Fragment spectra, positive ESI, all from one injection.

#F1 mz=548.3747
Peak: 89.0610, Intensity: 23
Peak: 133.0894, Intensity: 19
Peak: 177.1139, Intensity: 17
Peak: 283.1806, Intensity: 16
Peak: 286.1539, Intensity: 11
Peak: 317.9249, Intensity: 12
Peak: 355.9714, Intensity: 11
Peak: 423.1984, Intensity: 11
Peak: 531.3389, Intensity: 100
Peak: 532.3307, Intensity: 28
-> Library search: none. Formula: undetermined. Low-mass fragments fit 89.0610 C4H9O2+. Possible markers: 89.0610 (polyethylene glycol unit). RT = 527 s

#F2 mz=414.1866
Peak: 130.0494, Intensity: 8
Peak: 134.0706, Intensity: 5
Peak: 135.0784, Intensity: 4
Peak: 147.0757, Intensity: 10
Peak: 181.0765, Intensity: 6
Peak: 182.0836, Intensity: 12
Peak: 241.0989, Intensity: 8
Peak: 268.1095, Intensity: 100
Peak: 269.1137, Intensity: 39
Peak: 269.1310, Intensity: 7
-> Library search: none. Ranked ion formulas (unconfirmed): C22H28N3O3S+ (100% of fragment height). RT = 544 s

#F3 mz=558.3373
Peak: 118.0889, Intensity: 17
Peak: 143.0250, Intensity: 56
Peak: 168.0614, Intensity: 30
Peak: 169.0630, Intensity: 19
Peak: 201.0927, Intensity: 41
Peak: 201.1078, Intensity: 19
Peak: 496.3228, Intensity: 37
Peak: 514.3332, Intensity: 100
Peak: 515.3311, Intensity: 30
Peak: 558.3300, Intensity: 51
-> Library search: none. Formula: undetermined. Mass differences fit HNCO to 515.3311. RT = 545 s
